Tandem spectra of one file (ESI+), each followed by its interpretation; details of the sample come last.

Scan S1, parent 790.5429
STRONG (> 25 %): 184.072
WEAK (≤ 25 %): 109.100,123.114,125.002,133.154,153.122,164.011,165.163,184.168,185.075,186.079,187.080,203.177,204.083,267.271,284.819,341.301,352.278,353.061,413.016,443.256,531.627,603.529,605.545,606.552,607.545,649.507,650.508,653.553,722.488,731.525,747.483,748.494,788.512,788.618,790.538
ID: Best ion formula, uncertain: C45H77NO8P+. This spectrum alone may not be enough to confirm it. It comes off at 13.6 min.

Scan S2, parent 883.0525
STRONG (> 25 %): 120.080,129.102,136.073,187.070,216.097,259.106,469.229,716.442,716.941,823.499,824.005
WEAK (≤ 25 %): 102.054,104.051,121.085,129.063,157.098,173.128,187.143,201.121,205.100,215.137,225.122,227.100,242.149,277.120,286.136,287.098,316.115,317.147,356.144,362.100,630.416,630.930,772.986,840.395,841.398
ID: By mass alone: 120.080 C8H10N+, 102.054 C4H8NO2+. Often a marker: 120.080 (phenylalanine immonium); isomers are possible. It comes off at 6.8 min.

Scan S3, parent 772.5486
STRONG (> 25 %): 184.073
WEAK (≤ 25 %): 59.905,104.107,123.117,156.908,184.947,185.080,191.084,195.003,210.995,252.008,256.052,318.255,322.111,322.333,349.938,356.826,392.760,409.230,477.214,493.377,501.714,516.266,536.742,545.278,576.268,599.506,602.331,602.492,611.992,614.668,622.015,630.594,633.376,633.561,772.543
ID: Probably PC 34:3;O, C42H78NO9P, as [M+H]+. It comes off at 12.2 min.

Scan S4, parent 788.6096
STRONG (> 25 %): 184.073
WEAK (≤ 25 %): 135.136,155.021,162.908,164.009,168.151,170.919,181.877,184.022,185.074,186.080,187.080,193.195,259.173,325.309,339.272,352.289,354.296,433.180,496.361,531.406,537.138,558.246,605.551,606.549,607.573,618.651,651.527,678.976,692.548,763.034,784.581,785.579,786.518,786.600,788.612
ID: Ion C44H87NO8P+, likely [M+H]+ of C44H86NO8P; structure open. It comes off at 13.2 min.

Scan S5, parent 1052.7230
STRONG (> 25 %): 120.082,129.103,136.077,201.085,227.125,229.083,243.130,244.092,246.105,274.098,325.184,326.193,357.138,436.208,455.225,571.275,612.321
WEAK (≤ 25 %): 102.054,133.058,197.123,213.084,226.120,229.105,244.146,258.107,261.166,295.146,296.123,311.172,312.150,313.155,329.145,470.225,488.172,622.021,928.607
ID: By mass alone: 120.082 C8H10N+, 102.054 C4H8NO2+. Often a marker: 120.082 (phenylalanine immonium); isomers are possible. It comes off at 6.9 min.

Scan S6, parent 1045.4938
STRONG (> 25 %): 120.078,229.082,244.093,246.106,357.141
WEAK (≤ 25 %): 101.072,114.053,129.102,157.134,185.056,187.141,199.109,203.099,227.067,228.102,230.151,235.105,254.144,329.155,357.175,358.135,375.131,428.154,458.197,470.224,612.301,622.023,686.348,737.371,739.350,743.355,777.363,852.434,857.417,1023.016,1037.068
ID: By mass alone: 157.134 C8H17N2O+, 101.072 C4H9N2O+. It comes off at 6.9 min.

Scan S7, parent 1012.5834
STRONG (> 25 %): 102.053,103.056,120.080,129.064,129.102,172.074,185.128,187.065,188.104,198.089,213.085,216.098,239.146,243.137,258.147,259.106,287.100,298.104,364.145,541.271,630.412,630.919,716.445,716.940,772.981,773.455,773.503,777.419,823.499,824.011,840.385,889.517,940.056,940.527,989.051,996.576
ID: Tentatively the lipid LPS 16:0 (C22H44NO9P, [2M+NH4]+). Another ion of the same compound would help confirm this. It comes off at 6.7 min.

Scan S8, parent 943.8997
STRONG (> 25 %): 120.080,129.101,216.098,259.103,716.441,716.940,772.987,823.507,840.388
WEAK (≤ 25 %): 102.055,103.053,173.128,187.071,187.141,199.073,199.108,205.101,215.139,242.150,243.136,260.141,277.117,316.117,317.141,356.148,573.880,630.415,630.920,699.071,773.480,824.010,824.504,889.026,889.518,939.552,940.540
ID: By mass alone: 120.080 C8H10N+, 102.055 C4H8NO2+. Often a marker: 120.080 (phenylalanine immonium); isomers are possible. It comes off at 6.7 min.

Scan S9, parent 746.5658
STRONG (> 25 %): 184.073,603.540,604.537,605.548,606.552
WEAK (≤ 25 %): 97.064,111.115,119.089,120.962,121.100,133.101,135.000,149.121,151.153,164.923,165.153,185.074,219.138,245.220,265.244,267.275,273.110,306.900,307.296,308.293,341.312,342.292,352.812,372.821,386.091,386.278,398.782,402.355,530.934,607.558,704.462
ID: Precursor loses C2H8NO4P to 605.548. Peaks explained: 605.548 C39H73O4+, 604.537 C35H75NO4P+, 184.073 C5H15NO4P+. Best ion formula, uncertain: C41H81NO8P+. It comes off at 14.1 min.

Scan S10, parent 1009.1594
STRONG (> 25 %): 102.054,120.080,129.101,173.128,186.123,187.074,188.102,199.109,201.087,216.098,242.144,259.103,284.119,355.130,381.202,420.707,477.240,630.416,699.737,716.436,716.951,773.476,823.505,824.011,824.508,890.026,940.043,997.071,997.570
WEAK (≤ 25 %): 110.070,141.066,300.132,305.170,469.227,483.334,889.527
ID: By mass alone: 120.080 C8H10N+, 102.054 C4H8NO2+. Often a marker: 120.080 (phenylalanine immonium); isomers are possible. It comes off at 6.9 min.

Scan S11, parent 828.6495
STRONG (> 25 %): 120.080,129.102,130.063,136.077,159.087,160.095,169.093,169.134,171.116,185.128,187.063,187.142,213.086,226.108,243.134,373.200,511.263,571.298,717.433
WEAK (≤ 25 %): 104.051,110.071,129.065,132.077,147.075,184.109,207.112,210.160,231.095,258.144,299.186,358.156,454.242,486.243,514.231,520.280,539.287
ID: By mass alone: 171.116 C13H15+, 169.134 C9H17N2O+, 147.075 C5H11N2O3+. It comes off at 7.3 min.

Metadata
Organism or sample type: Homo sapiens
Acquired on: maXis
Study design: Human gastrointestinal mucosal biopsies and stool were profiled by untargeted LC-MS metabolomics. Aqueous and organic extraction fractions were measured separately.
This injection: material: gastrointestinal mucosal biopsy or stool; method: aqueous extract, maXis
Study: Human dataset
